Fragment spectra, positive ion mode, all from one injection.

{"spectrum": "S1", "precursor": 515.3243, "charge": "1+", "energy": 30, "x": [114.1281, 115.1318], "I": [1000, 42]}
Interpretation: Ion formula probably C28H43N4O5+. Eluted at 4.6 min.
Peaks:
114.1281 C7H16N+
Possible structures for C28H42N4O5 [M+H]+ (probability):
0.20 CCC(C)C1NC(=O)C2C(CCN2C(=O)C(C(C)CC)N(C)C)Oc2ccc(OC)c(c2)C=CNC1=O
0.04 COc1ccc2cc1C=CNC(=O)C(CC(C)C)NC(=O)C1C(CCN1C(=O)C(CC(C)C)N(C)C)O2
0.04 CCC(C)C1NC(=O)C2C(CCN2C(=O)C(CC(C)C)N(C)C)Oc2ccc(OC)c(c2)C=CNC1=O
0.72 not listed

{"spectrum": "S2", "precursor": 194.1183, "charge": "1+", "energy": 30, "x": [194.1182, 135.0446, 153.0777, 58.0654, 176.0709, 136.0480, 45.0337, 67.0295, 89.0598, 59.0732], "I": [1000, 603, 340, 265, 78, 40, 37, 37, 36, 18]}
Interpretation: C11H16NO2+; most likely C11H15NO2 as [M+H]+. No structure assigned. Eluted at 4.6 min.
Peaks:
45.0337 C2H5O+
58.0654 C3H8N+
135.0446 C8H7O2+
194.1182 C11H16NO2+ (precursor)

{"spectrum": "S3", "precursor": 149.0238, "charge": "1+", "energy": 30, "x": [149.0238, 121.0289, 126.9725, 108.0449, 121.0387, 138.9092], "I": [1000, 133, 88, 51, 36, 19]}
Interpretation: Ion formula probably C8H5O3+. May be an in-source fragment. Eluted at 4.6 min.

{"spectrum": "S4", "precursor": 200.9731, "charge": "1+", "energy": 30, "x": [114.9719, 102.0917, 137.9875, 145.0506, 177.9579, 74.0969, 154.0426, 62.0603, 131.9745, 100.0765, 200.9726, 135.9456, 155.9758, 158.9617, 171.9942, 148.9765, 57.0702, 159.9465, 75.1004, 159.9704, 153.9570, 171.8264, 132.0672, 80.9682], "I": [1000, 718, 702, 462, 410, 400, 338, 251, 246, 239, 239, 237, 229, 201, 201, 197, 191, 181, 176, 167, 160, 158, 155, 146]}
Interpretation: Likely metal adduct ion. Eluted at 4.6 min.

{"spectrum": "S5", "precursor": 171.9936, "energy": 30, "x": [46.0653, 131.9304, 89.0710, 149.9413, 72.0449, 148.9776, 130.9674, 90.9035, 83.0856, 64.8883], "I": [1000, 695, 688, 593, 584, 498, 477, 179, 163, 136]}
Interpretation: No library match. No formula scored well. Eluted at 4.7 min.

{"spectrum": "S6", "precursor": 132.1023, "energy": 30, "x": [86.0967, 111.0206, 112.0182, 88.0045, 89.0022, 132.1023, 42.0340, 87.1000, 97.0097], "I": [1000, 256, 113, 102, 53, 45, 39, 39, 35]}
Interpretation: C6H14NO2+; most likely C6H13NO2 as [M+H]+. No structure assigned. Likely class: Carboxylic acids and derivatives. This scan alone may not settle the call. Eluted at 4.7 min.
Peaks:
86.0967 C5H12N+
132.1023 C6H14NO2+ (precursor)
Possible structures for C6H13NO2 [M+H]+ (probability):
0.12 Leucine, CC(C)CC(N)C(=O)O
0.06 Isoleucine, CCC(C)C(N)C(=O)O
0.04 Norleucine, CCCCC(N)C(=O)O
0.78 not listed

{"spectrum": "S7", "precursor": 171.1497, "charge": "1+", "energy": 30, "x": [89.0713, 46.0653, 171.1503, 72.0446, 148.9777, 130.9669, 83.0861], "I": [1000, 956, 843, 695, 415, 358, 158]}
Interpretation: [M+H]+ of C9H18N2O, probably 3-Cyclohexyl-1,1-dimethylurea, CN(C)C(=O)NC1CCCCC1. Likely class: Organic carbonic acids and derivatives. Eluted at 4.7 min.
Peaks:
46.0653 C2H8N+
72.0446 C3H6NO+
83.0861 C6H11+ (*C1CCCCC1)
89.0713 C3H9N2O+
171.1503 C9H19N2O+ (precursor)
Possible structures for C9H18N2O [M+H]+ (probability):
0.88 3-Cyclohexyl-1,1-dimethylurea, CN(C)C(=O)NC1CCCCC1
0.12 not listed

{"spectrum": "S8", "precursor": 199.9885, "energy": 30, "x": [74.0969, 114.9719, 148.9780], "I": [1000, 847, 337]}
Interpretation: Likely iron adduct ion: FeC5H8N2O3+. This scan alone may not settle the call. Eluted at 4.7 min.

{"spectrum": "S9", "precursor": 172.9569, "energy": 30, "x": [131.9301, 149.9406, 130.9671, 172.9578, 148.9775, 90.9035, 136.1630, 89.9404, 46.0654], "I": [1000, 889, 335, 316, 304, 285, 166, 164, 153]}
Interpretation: Likely inorganic or metal-containing ion. The spectrum may be mixed. Eluted at 4.7 min.

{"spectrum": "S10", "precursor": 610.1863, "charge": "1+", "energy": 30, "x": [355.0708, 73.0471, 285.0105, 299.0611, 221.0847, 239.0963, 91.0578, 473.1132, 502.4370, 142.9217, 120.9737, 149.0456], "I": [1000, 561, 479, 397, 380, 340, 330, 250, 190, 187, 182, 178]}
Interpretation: Likely siloxane background ion. Eluted at 4.7 min.

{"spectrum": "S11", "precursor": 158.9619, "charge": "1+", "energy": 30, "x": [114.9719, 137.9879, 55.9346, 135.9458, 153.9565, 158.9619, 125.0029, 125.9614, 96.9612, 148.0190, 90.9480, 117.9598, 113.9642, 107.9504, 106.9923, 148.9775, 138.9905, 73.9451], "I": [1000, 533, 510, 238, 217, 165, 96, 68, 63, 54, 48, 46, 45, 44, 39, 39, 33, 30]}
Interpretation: Likely inorganic or metal-containing ion. Eluted at 4.7 min.

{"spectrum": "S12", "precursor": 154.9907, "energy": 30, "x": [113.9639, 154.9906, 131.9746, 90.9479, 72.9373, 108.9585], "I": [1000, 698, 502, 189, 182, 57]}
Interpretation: Likely inorganic or metal-containing ion. Eluted at 4.7 min.

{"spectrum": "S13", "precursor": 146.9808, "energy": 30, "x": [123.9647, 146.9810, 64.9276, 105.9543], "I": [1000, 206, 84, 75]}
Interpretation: Likely magnesium adduct ion: MgC2H4N2O2Cl+. Eluted at 4.7 min.

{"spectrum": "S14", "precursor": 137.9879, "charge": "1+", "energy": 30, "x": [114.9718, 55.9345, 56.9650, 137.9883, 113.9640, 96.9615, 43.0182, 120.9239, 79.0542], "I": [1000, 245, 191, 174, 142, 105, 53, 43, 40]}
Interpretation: Likely inorganic or metal-containing ion. Eluted at 4.7 min.

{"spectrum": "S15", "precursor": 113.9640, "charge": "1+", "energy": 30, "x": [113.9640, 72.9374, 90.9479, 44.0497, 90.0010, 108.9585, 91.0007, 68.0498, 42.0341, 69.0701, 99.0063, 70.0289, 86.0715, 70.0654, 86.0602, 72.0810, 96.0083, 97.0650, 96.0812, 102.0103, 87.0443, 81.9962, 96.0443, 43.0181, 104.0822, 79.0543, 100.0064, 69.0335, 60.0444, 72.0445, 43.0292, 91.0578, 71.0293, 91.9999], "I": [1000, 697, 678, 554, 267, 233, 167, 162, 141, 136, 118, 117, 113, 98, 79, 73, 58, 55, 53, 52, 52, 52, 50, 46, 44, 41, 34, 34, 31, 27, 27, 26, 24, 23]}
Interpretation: Likely iron adduct ion: FeC2H4NO+. Eluted at 4.7 min.

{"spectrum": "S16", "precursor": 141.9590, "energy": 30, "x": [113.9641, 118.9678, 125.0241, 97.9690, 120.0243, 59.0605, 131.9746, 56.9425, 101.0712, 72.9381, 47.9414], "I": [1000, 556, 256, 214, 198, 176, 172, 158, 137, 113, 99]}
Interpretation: Likely inorganic or metal-containing ion. Eluted at 4.7 min.

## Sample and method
Species: Acinetobacter johnsonii
Mass spectrometer: Thermo Orbitrap Exploris 120
Group: psychrophile
Material: sterilized milk culture
Method: positive ion mode
Treatment: psychrophilic isolate inoculated, 6.5 C for 10 days
Strain: isolate F22
Sample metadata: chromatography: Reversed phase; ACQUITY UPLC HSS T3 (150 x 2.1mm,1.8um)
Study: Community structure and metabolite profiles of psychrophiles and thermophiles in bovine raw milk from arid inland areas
